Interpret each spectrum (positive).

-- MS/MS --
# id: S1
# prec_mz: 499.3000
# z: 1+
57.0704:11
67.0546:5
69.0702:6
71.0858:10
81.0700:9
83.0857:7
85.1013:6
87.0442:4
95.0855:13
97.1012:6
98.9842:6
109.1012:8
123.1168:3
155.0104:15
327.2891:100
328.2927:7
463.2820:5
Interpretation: A weak lead: LPG 17:0, C23H47O9P, [M+H]+. (p = 0.66). It comes off at 315 s.
Assigned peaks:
m/z 463.2820 C23H44O7P+ (loss of 2 H2O)
m/z 327.2891 C20H39O3+
m/z 155.0104 C3H8O5P+
m/z 109.1012 C8H13+
m/z 98.9842 H4O4P+
m/z 97.1012 C7H13+
m/z 95.0855 C7H11+
m/z 85.1013 C6H13+
m/z 83.0857 C6H11+
m/z 81.0700 C6H9+
m/z 71.0858 C5H11+
m/z 69.0702 C5H9+
m/z 67.0546 C5H7+
m/z 57.0704 C4H9+

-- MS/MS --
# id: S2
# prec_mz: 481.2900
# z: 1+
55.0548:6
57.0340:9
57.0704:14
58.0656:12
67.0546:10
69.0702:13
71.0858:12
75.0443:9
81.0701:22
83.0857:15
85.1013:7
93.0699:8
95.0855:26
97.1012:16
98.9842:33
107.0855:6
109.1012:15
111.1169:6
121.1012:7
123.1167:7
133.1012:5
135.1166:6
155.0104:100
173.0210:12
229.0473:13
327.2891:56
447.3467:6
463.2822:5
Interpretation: A weak lead: LPG O-17:2, C23H45O8P, [M+H]+. (p = 0.52). It comes off at 316 s.
Assigned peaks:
m/z 463.2822 C23H44O7P+ (loss of H2O)
m/z 327.2891 C20H39O3+
m/z 229.0473 C6H14O7P+
m/z 173.0210 C3H10O6P+
m/z 155.0104 C3H8O5P+
m/z 135.1166 C10H15+
m/z 133.1012 C10H13+
m/z 123.1167 C9H15+
m/z 121.1012 C9H13+
m/z 111.1169 C8H15+
m/z 109.1012 C8H13+
m/z 107.0855 C8H11+
m/z 98.9842 H4O4P+
m/z 97.1012 C7H13+
m/z 95.0855 C7H11+
m/z 93.0699 C7H9+
m/z 85.1013 C6H13+
m/z 83.0857 C6H11+
m/z 81.0701 C6H9+
m/z 75.0443 C3H7O2+
m/z 71.0858 C5H11+
m/z 69.0702 C5H9+
m/z 67.0546 C5H7+
m/z 57.0704 C4H9+
m/z 57.0340 C3H5O+
m/z 55.0548 C4H7+

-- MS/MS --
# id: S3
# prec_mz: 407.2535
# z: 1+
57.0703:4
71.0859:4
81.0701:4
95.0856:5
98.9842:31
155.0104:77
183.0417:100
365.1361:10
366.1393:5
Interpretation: Fragments with one fitting formula: 95.0856 C7H11+. Tentative formulas, best first: C20H40O6P+, score 0.12. It comes off at 318 s.

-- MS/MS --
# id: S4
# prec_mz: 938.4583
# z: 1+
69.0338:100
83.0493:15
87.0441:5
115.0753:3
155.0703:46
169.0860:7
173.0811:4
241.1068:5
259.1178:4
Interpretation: Fragments with one fitting formula: 155.0703 C8H11O3+, 87.0441 C4H7O2+, 83.0493 C5H7O+, 69.0338 C4H5O+. It comes off at 319 s.

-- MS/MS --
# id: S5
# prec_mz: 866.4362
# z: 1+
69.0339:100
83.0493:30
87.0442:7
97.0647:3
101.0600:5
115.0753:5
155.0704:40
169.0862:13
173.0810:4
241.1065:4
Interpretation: Fragments with one fitting formula: 155.0704 C8H11O3+, 87.0442 C4H7O2+, 83.0493 C5H7O+, 69.0339 C4H5O+. It comes off at 319 s.

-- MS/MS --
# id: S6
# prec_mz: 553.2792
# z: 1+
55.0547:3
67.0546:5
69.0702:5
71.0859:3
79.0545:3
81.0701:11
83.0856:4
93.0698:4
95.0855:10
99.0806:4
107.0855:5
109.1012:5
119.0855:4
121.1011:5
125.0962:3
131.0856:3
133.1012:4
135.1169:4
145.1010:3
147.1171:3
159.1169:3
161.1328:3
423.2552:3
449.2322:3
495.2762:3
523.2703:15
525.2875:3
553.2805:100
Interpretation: Neutral losses: CH2O to 523.2703. Tentative formulas, best first: C32H41O8+, score 0.81. Under C32H41O8+: fragments: 523.2703 C31H39O7+, 495.2762 C30H39O6+, 449.2322 C28H33O5+, 161.1328 C12H17+, 159.1169 C12H15+, 147.1171 C11H15+, 145.1010 C11H13+, 135.1169 C10H15+, 133.1012 C10H13+, 131.0856 C10H11+, 125.0962 C8H13O+, 121.1011 C9H13+, 119.0855 C9H11+, 109.1012 C8H13+, 107.0855 C8H11+, 99.0806 C6H11O+, 95.0855 C7H11+, 93.0698 C7H9+, 83.0856 C6H11+, 81.0701 C6H9+, 79.0545 C6H7+, 71.0859 C5H11+, 69.0702 C5H9+, 67.0546 C5H7+, 55.0547 C4H7+. It comes off at 321 s.

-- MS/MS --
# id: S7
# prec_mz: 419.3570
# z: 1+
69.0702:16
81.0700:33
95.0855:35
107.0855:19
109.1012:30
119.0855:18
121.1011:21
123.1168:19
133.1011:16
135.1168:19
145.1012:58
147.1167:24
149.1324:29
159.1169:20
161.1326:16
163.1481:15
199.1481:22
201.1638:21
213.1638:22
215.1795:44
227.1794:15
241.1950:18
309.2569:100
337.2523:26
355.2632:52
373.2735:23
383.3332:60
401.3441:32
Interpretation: Fragments with one fitting formula: 163.1481 C12H19+, 161.1326 C12H17+, 159.1169 C12H15+, 149.1324 C11H17+, 147.1167 C11H15+, 145.1012 C11H13+, 135.1168 C10H15+, 133.1011 C10H13+, 123.1168 C9H15+, 121.1011 C9H13+, 119.0855 C9H11+, 109.1012 C8H13+, 107.0855 C8H11+, 95.0855 C7H11+, 81.0700 C6H9+, 69.0702 C5H9+. It comes off at 321 s.

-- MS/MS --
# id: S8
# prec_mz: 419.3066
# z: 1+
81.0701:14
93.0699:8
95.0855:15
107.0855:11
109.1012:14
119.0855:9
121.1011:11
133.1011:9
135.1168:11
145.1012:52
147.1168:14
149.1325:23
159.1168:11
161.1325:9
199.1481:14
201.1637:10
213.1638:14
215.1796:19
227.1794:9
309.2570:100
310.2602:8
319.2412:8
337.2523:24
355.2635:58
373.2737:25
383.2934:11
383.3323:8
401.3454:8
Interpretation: Fragments with one fitting formula: 161.1325 C12H17+, 159.1168 C12H15+, 149.1325 C11H17+, 147.1168 C11H15+, 145.1012 C11H13+, 135.1168 C10H15+, 133.1011 C10H13+, 121.1011 C9H13+, 119.0855 C9H11+, 109.1012 C8H13+, 107.0855 C8H11+, 95.0855 C7H11+, 93.0699 C7H9+, 81.0701 C6H9+. Tentative formulas, best first: C26H44O2P+, score 0.21. It comes off at 322 s.

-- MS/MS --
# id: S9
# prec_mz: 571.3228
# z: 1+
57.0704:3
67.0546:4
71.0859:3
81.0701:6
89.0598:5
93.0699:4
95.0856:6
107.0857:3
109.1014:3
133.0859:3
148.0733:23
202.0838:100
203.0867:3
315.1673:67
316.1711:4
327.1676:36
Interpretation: Fragments with one fitting formula: 95.0856 C7H11+, 81.0701 C6H9+. It comes off at 324 s.

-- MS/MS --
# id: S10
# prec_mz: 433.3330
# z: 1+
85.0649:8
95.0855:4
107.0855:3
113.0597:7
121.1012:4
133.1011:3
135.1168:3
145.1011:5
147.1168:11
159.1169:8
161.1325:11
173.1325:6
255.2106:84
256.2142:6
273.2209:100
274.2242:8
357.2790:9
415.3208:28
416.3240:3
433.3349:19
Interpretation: [M+H]+ of C27H44O4; a weak lead is Barbourgenin, CC1C2C(CC3C4CCC5CC(O)CCC5(C)C4CCC32C)OC12CCC(CO)CO2 or something close to it. (p = 0.50). It comes off at 325 s.
Assigned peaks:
m/z 433.3349 C27H45O4+ (precursor)
m/z 415.3208 C27H43O3+ (loss of H2O)
m/z 357.2790 C24H37O2+ (loss of C3H8O2)
m/z 273.2209 C19H29O+
m/z 255.2106 C19H27+
m/z 173.1325 C13H17+
m/z 161.1325 C12H17+
m/z 159.1169 C12H15+
m/z 147.1168 C11H15+
m/z 145.1011 C11H13+
m/z 121.1012 C9H13+
m/z 113.0597 C6H9O2+
m/z 95.0855 C7H11+
m/z 85.0649 C5H9O+

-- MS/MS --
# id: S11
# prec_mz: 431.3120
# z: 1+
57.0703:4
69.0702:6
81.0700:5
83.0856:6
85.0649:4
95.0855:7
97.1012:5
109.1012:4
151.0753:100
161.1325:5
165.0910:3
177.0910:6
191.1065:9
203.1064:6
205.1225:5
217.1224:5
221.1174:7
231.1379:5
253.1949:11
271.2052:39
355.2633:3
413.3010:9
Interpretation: Best ion formula, uncertain: C25H44NaO4+. This ion alone may not settle the call. (p = 0.86). It comes off at 329 s.
Assigned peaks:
m/z 413.3010 C25H42NaO3+ (loss of H2O)
m/z 231.1379 C15H19O2+
m/z 221.1174 C13H17O3+
m/z 217.1224 C14H17O2+
m/z 205.1225 C13H17O2+
m/z 203.1064 C13H15O2+
m/z 191.1065 C12H15O2+
m/z 177.0910 C11H13O2+
m/z 161.1325 C12H17+
m/z 151.0753 C9H11O2+
m/z 109.1012 C8H13+
m/z 97.1012 C7H13+
m/z 95.0855 C7H11+
m/z 83.0856 C6H11+
m/z 81.0700 C6H9+
m/z 69.0702 C5H9+

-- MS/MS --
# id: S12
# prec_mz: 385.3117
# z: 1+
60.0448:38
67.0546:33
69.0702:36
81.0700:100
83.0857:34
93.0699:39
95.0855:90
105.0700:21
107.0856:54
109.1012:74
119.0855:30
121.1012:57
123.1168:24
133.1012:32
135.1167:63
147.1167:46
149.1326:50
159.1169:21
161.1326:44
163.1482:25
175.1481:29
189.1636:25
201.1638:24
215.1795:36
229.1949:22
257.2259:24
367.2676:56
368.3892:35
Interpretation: [M+H-2H2O]+ of C26H44O4; a weak lead is CCOC(=O)CCC(C)C1CCC2C3CC(O)C4CC(O)CCC4(C)C3CCC12C or something close to it. (p = 0.51). It comes off at 331 s.
Structure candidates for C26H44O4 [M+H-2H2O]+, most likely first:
CCOC(=O)CCC(C)C1CCC2C3CC(O)C4CC(O)CCC4(C)C3CCC12C: 0.33
CCOC(=O)CCC(C)C1CCC2C3C(O)CC4CC(O)CCC4(C)C3CCC12C: 0.16
CCOC(=O)CCC(C)C1CCC2C3CCC4CC(O)CCC4(C)C3CC(O)C12C: 0.06
CCOC1CCC2(C)C(C1)CC(O)C1C2CCC2(C)C(C(C)CCC(=O)O)CCC12: 0.04
something else: 0.41
Assigned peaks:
m/z 257.2259 C19H29+
m/z 229.1949 C17H25+
m/z 215.1795 C16H23+
m/z 201.1638 C15H21+
m/z 189.1636 C14H21+
m/z 175.1481 C13H19+
m/z 163.1482 C12H19+
m/z 161.1326 C12H17+
m/z 159.1169 C12H15+
m/z 149.1326 C11H17+
m/z 147.1167 C11H15+
m/z 135.1167 C10H15+
m/z 133.1012 C10H13+
m/z 123.1168 C9H15+
m/z 121.1012 C9H13+
m/z 119.0855 C9H11+
m/z 109.1012 C8H13+
m/z 107.0856 C8H11+
m/z 105.0700 C8H9+
m/z 95.0855 C7H11+
m/z 93.0699 C7H9+
m/z 83.0857 C6H11+
m/z 81.0700 C6H9+
m/z 69.0702 C5H9+
m/z 67.0546 C5H7+

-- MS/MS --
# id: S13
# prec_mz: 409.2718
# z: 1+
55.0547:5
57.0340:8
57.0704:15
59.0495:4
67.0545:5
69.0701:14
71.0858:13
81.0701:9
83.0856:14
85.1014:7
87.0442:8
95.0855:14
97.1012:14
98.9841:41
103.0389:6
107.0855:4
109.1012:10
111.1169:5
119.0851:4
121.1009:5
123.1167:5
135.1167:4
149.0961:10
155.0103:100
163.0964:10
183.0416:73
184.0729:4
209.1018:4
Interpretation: Best ion formula, uncertain: C20H42O6P+. (p = 0.82). It comes off at 333 s.
Assigned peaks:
m/z 183.0416 C5H12O5P+
m/z 155.0103 C3H8O5P+
m/z 149.0961 C10H13O+
m/z 135.1167 C10H15+
m/z 123.1167 C9H15+
m/z 121.1009 C9H13+
m/z 111.1169 C8H15+
m/z 109.1012 C8H13+
m/z 103.0389 C4H7O3+
m/z 98.9841 H4O4P+
m/z 97.1012 C7H13+
m/z 95.0855 C7H11+
m/z 87.0442 C4H7O2+
m/z 85.1014 C6H13+
m/z 83.0856 C6H11+
m/z 81.0701 C6H9+
m/z 71.0858 C5H11+
m/z 69.0701 C5H9+
m/z 67.0545 C5H7+
m/z 57.0704 C4H9+
m/z 57.0340 C3H5O+
m/z 55.0547 C4H7+

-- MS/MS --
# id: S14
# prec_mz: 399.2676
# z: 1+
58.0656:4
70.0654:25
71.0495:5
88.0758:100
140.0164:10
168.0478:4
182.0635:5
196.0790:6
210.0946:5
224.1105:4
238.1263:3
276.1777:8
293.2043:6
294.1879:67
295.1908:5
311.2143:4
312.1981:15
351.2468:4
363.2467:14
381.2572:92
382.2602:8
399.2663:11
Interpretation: Best ion formula, uncertain: C21H39N2O3S+. (p = 0.70). It comes off at 334 s.
Assigned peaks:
m/z 399.2663 C21H39N2O3S+ (precursor)
m/z 381.2572 C21H37N2O2S+ (loss of H2O)
m/z 363.2467 C21H35N2OS+ (loss of 2 H2O)
m/z 351.2468 C20H35N2OS+ (loss of CH4O2)
m/z 312.1981 C17H30NO2S+ (loss of C4H9NO)
m/z 311.2143 C17H31N2OS+ (loss of C4H8O2)
m/z 294.1879 C17H28NOS+
m/z 293.2043 C17H29N2S+
m/z 224.1105 C12H18NOS+
m/z 210.0946 C11H16NOS+
m/z 196.0790 C10H14NOS+
m/z 182.0635 C9H12NOS+
m/z 168.0478 C8H10NOS+
m/z 140.0164 C6H6NOS+
m/z 88.0758 C4H10NO+
m/z 71.0495 C4H7O+
m/z 70.0654 C4H8N+

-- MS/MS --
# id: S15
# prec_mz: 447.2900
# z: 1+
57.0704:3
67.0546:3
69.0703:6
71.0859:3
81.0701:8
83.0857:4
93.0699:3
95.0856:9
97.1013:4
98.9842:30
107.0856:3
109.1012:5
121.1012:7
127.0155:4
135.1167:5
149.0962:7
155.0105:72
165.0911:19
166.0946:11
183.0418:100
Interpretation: Fragments with one fitting formula: 149.0962 C10H13O+, 135.1167 C10H15+, 121.1012 C9H13+, 95.0856 C7H11+, 81.0701 C6H9+, 69.0703 C5H9+. It comes off at 336 s.

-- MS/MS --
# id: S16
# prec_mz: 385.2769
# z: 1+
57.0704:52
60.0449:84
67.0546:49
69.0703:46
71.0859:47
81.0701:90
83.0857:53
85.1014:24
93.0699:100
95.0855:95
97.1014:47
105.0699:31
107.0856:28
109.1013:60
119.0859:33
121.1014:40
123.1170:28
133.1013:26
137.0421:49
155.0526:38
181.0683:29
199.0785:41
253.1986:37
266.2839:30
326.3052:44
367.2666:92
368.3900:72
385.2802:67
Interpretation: Neutral losses: H2O to 367.2666. Fragments with one fitting formula: 133.1013 C10H13+, 123.1170 C9H15+, 121.1014 C9H13+, 119.0859 C9H11+, 109.1013 C8H13+, 107.0856 C8H11+, 105.0699 C8H9+, 97.1014 C7H13+, 95.0855 C7H11+, 93.0699 C7H9+, 85.1014 C6H13+, 83.0857 C6H11+, 81.0701 C6H9+, 71.0859 C5H11+, 69.0703 C5H9+, 67.0546 C5H7+, 60.0449 C2H6NO+, 57.0704 C4H9+. It comes off at 337 s.

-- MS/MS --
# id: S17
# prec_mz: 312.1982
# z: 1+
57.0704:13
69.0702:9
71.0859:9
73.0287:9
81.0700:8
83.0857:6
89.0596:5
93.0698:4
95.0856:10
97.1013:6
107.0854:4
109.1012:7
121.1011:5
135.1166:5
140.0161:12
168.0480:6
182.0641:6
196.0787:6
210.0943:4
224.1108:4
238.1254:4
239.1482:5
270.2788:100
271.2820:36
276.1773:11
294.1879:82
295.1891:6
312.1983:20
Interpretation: Neutral losses: H2O to 294.1879, 2 H2O to 276.1773. Fragments with one fitting formula: 109.1012 C8H13+, 97.1013 C7H13+, 95.0856 C7H11+, 83.0857 C6H11+, 81.0700 C6H9+, 73.0287 C3H5O2+, 71.0859 C5H11+, 69.0702 C5H9+, 57.0704 C4H9+. It comes off at 341 s.

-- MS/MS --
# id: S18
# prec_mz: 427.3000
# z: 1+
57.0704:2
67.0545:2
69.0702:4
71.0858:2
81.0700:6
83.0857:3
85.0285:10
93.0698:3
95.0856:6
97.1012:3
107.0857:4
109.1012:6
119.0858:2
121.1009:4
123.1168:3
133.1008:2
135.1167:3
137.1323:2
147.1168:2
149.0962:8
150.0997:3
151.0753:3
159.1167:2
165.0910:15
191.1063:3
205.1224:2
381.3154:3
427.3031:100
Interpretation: Fragments with one fitting formula: 159.1167 C12H15+, 149.0962 C10H13O+, 147.1168 C11H15+, 137.1323 C10H17+, 135.1167 C10H15+, 133.1008 C10H13+, 123.1168 C9H15+, 121.1009 C9H13+, 119.0858 C9H11+, 109.1012 C8H13+, 107.0857 C8H11+, 97.1012 C7H13+, 95.0856 C7H11+, 93.0698 C7H9+, 85.0285 C4H5O2+, 83.0857 C6H11+, 81.0700 C6H9+, 71.0858 C5H11+, 69.0702 C5H9+, 67.0545 C5H7+, 57.0704 C4H9+. It comes off at 342 s.

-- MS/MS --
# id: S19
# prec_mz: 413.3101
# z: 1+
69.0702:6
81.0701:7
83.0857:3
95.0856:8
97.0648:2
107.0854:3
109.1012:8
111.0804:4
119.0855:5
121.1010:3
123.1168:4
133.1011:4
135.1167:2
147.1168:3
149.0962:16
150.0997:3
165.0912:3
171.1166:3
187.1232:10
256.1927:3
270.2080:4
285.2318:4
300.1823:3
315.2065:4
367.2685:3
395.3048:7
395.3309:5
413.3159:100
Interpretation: Neutral losses: C2H6O to 367.2685. Fragments with one fitting formula: 171.1166 C13H15+, 149.0962 C10H13O+, 147.1168 C11H15+, 135.1167 C10H15+, 133.1011 C10H13+, 123.1168 C9H15+, 121.1010 C9H13+, 119.0855 C9H11+, 111.0804 C7H11O+, 109.1012 C8H13+, 107.0854 C8H11+, 97.0648 C6H9O+, 95.0856 C7H11+, 83.0857 C6H11+, 81.0701 C6H9+, 69.0702 C5H9+. It comes off at 349 s.

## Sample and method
Sample origin: Homo sapiens
Instrument: Q Exactive
Study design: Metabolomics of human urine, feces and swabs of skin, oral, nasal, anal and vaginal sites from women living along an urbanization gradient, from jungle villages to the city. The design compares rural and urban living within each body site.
Clinical group: healthy
Extract: ethanol-water (9:1)
Method: C18 positive ESI, Q Exactive
Material: feces
Study: Amerindians UrbanizationGradient
Tags: feces, urine, skin, urban
